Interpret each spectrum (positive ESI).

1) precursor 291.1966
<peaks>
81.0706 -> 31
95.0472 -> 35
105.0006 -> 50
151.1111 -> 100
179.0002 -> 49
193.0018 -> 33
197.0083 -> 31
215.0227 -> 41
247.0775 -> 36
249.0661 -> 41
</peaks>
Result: Best ion formula, uncertain: C18H27O3+. This scan alone may not settle the call. Much of the strong signal is not assigned to this ion. RT 378 s.

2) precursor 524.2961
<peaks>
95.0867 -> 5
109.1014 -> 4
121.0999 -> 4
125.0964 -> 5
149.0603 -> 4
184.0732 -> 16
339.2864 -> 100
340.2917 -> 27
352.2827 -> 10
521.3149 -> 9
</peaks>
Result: Best ion formula, uncertain: C24H47NO9P+. This scan alone may not settle the call. RT 392 s.

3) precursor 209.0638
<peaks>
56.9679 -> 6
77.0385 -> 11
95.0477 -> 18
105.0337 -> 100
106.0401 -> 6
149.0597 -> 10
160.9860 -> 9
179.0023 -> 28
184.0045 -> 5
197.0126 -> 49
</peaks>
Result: The ion at 105.0337 would be the monomer if this is a proton-bound dimer. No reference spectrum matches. Formula: undetermined. Fragments with one fitting formula: 77.0385 C6H5+. RT 409 s.

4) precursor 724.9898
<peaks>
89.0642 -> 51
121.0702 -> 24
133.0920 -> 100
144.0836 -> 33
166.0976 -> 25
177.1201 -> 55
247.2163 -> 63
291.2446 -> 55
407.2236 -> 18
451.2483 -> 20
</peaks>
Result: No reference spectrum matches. Formula: undetermined. Fragments with one fitting formula: 166.0976 C8H12N3O+. RT 418 s.

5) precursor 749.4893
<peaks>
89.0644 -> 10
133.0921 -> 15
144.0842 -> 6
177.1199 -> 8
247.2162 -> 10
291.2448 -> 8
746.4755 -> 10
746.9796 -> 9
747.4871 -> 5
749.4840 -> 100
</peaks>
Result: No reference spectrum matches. Formula: undetermined. RT 418 s.

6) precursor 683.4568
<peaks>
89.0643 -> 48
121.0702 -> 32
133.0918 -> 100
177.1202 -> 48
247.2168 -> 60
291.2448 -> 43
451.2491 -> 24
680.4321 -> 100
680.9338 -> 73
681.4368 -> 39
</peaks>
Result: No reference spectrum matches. Formula: undetermined. RT 418 s.

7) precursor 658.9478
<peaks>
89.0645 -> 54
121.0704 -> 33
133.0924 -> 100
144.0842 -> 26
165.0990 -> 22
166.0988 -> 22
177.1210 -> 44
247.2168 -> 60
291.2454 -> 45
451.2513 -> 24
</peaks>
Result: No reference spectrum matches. Formula: undetermined. RT 420 s.

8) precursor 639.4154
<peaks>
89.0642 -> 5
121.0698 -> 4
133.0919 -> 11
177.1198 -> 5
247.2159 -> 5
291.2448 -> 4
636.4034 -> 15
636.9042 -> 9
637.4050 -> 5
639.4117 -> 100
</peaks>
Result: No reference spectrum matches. Formula: undetermined. RT 421 s.

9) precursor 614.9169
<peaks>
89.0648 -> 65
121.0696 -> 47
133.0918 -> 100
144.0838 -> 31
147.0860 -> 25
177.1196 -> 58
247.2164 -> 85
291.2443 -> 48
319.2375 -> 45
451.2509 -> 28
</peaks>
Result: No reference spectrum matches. Formula: undetermined. RT 421 s.

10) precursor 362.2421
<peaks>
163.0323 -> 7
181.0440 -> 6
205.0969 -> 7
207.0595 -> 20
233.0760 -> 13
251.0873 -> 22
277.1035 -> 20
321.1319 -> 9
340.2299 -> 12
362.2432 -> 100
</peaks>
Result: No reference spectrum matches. Formula: undetermined. RT 447 s.

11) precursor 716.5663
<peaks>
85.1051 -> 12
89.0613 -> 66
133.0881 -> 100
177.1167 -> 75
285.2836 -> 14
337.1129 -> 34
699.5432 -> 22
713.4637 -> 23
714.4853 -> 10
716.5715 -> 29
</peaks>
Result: Best ion formula, uncertain: C40H78NO9+. This scan alone may not settle the call. RT 481 s.

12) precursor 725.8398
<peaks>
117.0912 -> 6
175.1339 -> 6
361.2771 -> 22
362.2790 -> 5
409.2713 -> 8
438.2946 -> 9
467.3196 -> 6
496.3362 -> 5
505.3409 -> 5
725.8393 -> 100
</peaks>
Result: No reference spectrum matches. Formula: undetermined. Fragments with one fitting formula: 117.0912 C6H13O2+. RT 580 s.

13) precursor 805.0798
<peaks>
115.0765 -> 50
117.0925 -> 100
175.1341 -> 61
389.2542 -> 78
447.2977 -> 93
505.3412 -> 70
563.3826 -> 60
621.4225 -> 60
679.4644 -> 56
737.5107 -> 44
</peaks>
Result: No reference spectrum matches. Formula: undetermined. RT 593 s.

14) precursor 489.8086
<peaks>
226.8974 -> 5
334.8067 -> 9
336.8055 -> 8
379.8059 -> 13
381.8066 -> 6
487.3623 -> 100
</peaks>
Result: Reads as inorganic or metal-containing ion. (p = 0.80). RT 623 s.

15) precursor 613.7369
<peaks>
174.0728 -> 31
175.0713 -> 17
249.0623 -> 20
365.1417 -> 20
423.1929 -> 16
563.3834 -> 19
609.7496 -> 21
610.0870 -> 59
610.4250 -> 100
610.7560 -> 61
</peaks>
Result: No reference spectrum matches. Formula: undetermined. RT 633 s.

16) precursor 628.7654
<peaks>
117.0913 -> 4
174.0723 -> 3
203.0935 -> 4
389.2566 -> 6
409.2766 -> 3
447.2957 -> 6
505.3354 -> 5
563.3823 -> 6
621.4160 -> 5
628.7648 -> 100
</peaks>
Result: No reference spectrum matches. Formula: undetermined. Fragments with one fitting formula: 117.0913 C6H13O2+. RT 639 s.

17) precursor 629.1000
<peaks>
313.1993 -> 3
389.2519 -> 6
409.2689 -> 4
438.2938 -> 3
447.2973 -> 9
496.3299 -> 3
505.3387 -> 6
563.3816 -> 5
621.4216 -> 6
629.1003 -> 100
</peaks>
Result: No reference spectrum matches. Formula: undetermined. RT 642 s.

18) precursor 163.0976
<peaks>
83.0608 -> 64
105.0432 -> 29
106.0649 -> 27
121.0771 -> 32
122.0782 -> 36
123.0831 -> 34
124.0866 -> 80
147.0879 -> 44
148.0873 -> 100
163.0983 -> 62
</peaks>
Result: Ion C8H11N4+, likely [M+H]+ of C8H10N4; structure open. RT 731 s.

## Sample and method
Source: Homo sapiens
Instrument: maXis
Preparation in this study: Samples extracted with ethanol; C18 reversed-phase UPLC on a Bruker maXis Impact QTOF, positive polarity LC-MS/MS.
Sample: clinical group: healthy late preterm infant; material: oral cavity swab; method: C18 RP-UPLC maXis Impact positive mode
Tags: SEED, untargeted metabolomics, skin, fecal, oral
